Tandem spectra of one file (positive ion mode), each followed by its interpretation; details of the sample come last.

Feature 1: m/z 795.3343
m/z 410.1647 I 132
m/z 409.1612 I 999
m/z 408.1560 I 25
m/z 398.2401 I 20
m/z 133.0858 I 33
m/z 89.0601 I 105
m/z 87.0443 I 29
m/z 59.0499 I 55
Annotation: The ion is C44H52NaO12+. It comes off at 2.0 min.

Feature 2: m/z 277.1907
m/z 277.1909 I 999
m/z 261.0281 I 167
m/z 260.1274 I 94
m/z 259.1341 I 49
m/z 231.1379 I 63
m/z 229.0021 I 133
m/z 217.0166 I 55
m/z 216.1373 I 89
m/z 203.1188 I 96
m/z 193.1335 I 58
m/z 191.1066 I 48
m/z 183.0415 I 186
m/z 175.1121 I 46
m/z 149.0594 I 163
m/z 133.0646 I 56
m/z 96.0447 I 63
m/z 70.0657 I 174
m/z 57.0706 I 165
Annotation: Ion formula probably C16H25N2O2+. This ion alone may not settle the call. Confidence 0.57. It comes off at 2.0 min.

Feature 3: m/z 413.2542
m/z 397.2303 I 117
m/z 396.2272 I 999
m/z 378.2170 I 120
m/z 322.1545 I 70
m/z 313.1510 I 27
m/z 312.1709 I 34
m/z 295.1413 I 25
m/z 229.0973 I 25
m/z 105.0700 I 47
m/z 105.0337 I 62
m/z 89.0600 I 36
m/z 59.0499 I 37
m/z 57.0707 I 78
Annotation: Ion formula probably C23H33N4O3+. It comes off at 2.0 min.

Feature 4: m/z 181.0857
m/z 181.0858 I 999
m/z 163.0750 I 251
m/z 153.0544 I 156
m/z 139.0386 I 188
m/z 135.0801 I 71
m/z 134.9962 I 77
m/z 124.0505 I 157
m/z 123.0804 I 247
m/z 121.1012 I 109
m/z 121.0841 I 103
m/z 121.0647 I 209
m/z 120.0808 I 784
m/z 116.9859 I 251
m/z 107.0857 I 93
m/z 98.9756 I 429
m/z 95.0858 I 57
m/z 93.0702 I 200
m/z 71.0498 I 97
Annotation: Precursor loses H2O to 163.0750, C2H4 to 153.0544, C3H6 to 139.0386, C2H4O2 to 121.0647. By mass alone: 153.0544 C8H9O3+, 124.0505 C5H6N3O+, 123.0804 C8H11O+, 121.1012 C9H13+, 121.0647 C8H9O+, 120.0808 C8H10N+, 93.0702 C7H9+, 71.0498 C4H7O+. Commonly read as 120.0808 (phenylalanine immonium), though other structures fit. It comes off at 2.0 min.

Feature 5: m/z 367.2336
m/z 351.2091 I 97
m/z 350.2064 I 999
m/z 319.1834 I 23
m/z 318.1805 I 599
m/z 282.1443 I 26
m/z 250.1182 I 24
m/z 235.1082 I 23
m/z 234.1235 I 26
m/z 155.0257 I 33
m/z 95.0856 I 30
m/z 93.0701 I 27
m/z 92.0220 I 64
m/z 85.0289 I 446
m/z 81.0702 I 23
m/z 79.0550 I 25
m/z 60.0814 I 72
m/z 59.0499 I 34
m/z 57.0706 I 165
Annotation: Ion formula probably C18H31N4O4+. It comes off at 2.0 min.

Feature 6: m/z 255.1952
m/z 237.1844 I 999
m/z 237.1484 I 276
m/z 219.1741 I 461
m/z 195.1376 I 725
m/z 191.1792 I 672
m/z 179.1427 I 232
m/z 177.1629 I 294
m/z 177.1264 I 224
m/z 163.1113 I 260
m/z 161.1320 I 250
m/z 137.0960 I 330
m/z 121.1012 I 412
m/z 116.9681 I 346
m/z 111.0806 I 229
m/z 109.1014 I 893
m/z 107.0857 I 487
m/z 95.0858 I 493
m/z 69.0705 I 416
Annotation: Precursor loses H2O to 237.1844, 2 H2O to 219.1741, CH2O2 + H2O to 191.1792. Fragments: 237.1844 C15H25O2+, 195.1376 C12H19O2+, 191.1792 C14H23+, 109.1014 C8H13+, 107.0857 C8H11+, 95.0858 C7H11+. C15H27O3+; most likely C15H26O3 as [M+H]+. No structure assigned. Confidence 0.80. It comes off at 2.0 min.

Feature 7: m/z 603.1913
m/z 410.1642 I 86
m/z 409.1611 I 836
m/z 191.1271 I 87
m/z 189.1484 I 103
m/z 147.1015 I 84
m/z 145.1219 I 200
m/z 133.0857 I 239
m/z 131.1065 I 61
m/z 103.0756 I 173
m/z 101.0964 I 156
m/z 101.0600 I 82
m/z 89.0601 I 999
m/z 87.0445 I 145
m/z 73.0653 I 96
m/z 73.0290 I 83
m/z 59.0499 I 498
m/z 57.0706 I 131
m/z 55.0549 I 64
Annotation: By mass alone: 147.1015 C7H15O3+, 133.0857 C6H13O3+, 103.0756 C5H11O2+, 101.0964 C6H13O+, 89.0601 C4H9O2+, 87.0445 C4H7O2+, 73.0653 C4H9O+, 73.0290 C3H5O2+. Commonly read as 133.0857 (polyethylene glycol unit), 89.0601 (polyethylene glycol unit), though other structures fit. It comes off at 2.0 min.

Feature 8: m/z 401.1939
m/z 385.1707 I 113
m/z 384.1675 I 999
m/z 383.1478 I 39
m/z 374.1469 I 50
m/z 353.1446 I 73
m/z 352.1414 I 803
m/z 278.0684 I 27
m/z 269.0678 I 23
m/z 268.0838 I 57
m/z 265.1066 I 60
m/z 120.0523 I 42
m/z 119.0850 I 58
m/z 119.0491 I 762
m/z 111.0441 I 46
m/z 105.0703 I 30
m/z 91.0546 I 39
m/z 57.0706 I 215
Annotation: Reads as metal adduct ion. Confidence 0.53. It comes off at 2.0 min.

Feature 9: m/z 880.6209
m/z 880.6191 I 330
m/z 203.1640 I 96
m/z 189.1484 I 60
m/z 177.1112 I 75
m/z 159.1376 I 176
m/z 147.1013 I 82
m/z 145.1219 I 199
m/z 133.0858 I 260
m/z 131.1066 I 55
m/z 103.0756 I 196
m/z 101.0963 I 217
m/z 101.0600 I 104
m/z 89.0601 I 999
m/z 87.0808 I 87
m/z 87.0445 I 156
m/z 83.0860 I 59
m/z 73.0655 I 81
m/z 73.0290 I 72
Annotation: By mass alone: 133.0858 C6H13O3+, 103.0756 C5H11O2+, 101.0963 C6H13O+, 101.0600 C5H9O2+, 89.0601 C4H9O2+, 87.0808 C5H11O+, 87.0445 C4H7O2+, 73.0290 C3H5O2+. Commonly read as 133.0858 (polyethylene glycol unit), 89.0601 (polyethylene glycol unit), though other structures fit. It comes off at 2.0 min.

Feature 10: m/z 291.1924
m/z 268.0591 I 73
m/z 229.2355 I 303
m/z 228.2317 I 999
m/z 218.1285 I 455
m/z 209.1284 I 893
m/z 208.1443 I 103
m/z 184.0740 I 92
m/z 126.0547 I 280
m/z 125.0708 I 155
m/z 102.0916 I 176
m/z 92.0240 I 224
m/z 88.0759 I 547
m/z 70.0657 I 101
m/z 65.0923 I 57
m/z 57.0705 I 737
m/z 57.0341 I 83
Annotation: By mass alone: 102.0916 C5H12NO+, 92.0240 C4H2N3+, 88.0759 C4H10NO+, 70.0657 C4H8N+, 57.0705 C4H9+, 57.0341 C3H5O+. It comes off at 2.0 min.

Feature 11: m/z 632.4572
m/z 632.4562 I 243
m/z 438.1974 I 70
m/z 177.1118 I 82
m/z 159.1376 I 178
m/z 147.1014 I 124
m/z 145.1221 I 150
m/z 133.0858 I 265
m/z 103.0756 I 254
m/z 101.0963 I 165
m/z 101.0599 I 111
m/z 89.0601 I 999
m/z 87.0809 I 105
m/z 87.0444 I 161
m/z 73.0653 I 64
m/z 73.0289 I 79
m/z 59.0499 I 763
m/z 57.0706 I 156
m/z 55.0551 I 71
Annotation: Assigned ions: 159.1376 C9H19O2+, 133.0858 C6H13O3+, 103.0756 C5H11O2+, 101.0963 C6H13O+, 89.0601 C4H9O2+, 59.0499 C3H7O+. C30H66NO12+; most likely C30H62O12 as [M+NH4]+. No structure assigned. Likely class: Organooxygen compounds. Confidence 0.80. It comes off at 2.0 min.
Candidates for C30H62O12 [M+NH4]+, with the chance of each: CCCCOCCOCCOCCOCCOCCOCCOCCOCCOCCOCCOCCOCCCC: 0.48 | something else: 0.52

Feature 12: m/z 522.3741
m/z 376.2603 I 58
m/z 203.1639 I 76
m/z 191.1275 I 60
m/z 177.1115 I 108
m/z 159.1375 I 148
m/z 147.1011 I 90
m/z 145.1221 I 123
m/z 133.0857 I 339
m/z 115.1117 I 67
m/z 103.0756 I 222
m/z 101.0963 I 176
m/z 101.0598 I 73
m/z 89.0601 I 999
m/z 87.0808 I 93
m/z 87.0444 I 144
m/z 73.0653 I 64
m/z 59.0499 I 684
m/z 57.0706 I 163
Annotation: By mass alone: 133.0857 C6H13O3+, 115.1117 C7H15O+, 103.0756 C5H11O2+, 101.0963 C6H13O+, 101.0598 C5H9O2+, 89.0601 C4H9O2+, 87.0808 C5H11O+, 87.0444 C4H7O2+. Commonly read as 133.0857 (polyethylene glycol unit), 89.0601 (polyethylene glycol unit), though other structures fit. It comes off at 2.1 min.

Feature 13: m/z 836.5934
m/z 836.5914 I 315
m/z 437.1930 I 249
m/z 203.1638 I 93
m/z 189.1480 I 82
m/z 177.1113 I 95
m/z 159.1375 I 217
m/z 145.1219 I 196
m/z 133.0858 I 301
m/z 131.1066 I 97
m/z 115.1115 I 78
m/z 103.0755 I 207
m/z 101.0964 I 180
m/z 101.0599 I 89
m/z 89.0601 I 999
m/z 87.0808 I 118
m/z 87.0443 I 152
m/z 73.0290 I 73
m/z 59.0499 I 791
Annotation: C40H86NO16+; most likely C40H82O16 as [M+NH4]+. No structure assigned. Confidence 0.82. It comes off at 2.1 min.

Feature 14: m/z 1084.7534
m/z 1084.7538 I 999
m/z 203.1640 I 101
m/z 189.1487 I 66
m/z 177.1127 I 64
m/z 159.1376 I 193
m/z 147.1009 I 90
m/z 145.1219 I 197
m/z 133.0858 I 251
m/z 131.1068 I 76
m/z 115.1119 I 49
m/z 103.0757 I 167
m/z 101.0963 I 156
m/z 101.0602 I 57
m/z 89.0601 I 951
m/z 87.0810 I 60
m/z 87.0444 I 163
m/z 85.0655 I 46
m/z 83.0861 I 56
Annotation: By mass alone: 133.0858 C6H13O3+, 131.1068 C7H15O2+, 103.0757 C5H11O2+, 101.0963 C6H13O+, 101.0602 C5H9O2+, 89.0601 C4H9O2+, 87.0810 C5H11O+, 87.0444 C4H7O2+. Commonly read as 133.0858 (polyethylene glycol unit), 89.0601 (polyethylene glycol unit), though other structures fit. It comes off at 2.1 min.

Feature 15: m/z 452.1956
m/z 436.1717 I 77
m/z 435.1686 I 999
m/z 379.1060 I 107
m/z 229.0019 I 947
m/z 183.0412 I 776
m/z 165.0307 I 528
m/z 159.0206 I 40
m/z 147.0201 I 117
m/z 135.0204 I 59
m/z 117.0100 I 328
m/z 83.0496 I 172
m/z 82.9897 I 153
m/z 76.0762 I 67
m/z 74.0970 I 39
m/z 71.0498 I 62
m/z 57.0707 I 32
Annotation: Assigned ions: 165.0307 C5H10O4P+, 83.0496 C5H7O+. C19H36NO7P2+; most likely C19H32O7P2 as [M+NH4]+. No structure assigned. It comes off at 2.1 min.

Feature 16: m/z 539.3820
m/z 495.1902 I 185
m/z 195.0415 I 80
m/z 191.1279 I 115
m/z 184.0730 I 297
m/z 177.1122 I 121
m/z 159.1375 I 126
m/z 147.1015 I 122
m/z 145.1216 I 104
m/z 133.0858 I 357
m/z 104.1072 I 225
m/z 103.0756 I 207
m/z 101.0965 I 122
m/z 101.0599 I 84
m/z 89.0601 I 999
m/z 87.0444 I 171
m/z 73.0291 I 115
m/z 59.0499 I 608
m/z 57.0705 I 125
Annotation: By mass alone: 147.1015 C7H15O3+, 133.0858 C6H13O3+, 104.1072 C5H14NO+, 103.0756 C5H11O2+, 101.0965 C6H13O+, 101.0599 C5H9O2+, 89.0601 C4H9O2+, 87.0444 C4H7O2+. Commonly read as 133.0858 (polyethylene glycol unit), 104.1072 (choline), 89.0601 (polyethylene glycol unit), though other structures fit. It comes off at 2.2 min.

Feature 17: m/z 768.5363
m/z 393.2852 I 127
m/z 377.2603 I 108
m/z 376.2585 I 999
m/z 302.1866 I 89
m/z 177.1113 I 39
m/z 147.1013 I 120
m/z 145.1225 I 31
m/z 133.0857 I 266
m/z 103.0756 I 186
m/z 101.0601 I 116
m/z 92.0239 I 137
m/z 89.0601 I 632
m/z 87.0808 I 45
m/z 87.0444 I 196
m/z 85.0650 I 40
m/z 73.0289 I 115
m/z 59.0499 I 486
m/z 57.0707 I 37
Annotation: Tentatively CC(C)(C)C(=O)Nc1cc(NC(=O)C(C)(C)C)cc(NC(=O)C(C)(C)C)c1 (C21H33N3O3, [2M+NH4]+). This ion alone may not settle the call. Confidence 0.70. It comes off at 2.2 min.

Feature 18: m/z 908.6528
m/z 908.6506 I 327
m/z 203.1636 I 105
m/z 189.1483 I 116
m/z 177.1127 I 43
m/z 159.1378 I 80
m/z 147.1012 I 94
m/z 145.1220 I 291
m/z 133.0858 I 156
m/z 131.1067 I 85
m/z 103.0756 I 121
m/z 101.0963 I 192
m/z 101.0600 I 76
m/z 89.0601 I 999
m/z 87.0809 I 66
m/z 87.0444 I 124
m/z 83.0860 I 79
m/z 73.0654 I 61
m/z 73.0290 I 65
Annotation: By mass alone: 159.1378 C9H19O2+, 133.0858 C6H13O3+, 131.1067 C7H15O2+, 103.0756 C5H11O2+, 101.0963 C6H13O+, 89.0601 C4H9O2+, 87.0444 C4H7O2+, 83.0860 C6H11+. Commonly read as 133.0858 (polyethylene glycol unit), 89.0601 (polyethylene glycol unit), though other structures fit. It comes off at 2.2 min.

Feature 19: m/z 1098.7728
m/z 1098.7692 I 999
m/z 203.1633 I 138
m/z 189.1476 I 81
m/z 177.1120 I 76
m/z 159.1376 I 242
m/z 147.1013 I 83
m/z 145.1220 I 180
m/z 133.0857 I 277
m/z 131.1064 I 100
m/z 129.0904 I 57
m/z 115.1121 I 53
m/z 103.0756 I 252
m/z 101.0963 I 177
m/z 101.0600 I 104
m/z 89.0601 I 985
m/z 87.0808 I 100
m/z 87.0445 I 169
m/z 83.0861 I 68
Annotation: Fragments: 159.1376 C9H19O2+, 133.0857 C6H13O3+, 103.0756 C5H11O2+, 89.0601 C4H9O2+. Ion formula probably C53H112NO21+. Confidence 0.56. It comes off at 2.2 min.

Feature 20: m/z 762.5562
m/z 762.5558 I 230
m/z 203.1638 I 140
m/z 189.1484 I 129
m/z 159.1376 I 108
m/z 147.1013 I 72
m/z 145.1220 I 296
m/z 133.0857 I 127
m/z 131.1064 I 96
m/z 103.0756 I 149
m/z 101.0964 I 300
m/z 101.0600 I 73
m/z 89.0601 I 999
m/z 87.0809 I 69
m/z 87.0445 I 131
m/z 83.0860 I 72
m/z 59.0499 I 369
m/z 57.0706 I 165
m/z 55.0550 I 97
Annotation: Main product ions: 101.0964 C6H13O+, 89.0601 C4H9O2+, 59.0499 C3H7O+. Ion formula probably C37H80NO14+. Confidence 0.84. It comes off at 2.2 min.

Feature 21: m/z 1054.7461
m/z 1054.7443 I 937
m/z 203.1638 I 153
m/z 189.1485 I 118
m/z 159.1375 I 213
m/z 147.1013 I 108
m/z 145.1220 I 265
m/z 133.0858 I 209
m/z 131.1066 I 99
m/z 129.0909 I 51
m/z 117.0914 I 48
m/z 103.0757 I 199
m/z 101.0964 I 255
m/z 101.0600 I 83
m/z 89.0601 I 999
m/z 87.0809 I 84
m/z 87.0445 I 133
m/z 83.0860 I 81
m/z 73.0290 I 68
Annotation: By mass alone: 133.0858 C6H13O3+, 131.1066 C7H15O2+, 103.0757 C5H11O2+, 101.0964 C6H13O+, 101.0600 C5H9O2+, 89.0601 C4H9O2+, 87.0809 C5H11O+, 87.0445 C4H7O2+. Commonly read as 133.0858 (polyethylene glycol unit), 89.0601 (polyethylene glycol unit), though other structures fit. It comes off at 2.2 min.

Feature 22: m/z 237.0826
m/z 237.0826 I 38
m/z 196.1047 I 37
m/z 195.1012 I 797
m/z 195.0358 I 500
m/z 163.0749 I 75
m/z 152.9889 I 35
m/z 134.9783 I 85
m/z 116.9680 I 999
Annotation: Likely calcium adduct ion: CaC8H21O3S+. Confidence 0.73. It comes off at 2.2 min.

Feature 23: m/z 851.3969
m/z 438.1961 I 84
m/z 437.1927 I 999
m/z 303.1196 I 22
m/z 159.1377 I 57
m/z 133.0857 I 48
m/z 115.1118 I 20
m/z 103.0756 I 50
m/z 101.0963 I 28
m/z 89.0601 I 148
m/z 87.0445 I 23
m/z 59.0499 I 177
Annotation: By mass alone: 103.0756 C5H11O2+, 89.0601 C4H9O2+. It comes off at 2.2 min.

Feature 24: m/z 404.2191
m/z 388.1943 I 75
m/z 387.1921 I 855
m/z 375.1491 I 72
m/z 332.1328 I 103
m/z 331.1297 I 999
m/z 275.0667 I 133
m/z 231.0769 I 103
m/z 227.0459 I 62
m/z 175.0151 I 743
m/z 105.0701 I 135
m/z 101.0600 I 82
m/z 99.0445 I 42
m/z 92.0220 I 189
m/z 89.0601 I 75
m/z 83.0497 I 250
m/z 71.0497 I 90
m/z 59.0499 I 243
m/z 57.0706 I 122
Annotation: Reads as metal adduct ion. Confidence 0.57. It comes off at 2.3 min.

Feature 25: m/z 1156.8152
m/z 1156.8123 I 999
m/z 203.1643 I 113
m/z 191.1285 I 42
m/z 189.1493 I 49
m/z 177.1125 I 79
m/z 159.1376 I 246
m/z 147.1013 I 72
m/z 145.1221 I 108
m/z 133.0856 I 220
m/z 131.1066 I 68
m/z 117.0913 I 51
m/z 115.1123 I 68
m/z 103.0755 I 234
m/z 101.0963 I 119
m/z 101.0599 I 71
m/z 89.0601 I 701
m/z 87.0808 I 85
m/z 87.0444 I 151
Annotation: By mass alone: 147.1013 C7H15O3+, 145.1221 C8H17O2+, 103.0755 C5H11O2+, 101.0963 C6H13O+, 101.0599 C5H9O2+, 89.0601 C4H9O2+, 87.0808 C5H11O+, 87.0444 C4H7O2+. Commonly read as 89.0601 (polyethylene glycol unit), though other structures fit. It comes off at 2.3 min.

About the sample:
Organism: Homo sapiens
Instrument: Q-Exactive MS
Study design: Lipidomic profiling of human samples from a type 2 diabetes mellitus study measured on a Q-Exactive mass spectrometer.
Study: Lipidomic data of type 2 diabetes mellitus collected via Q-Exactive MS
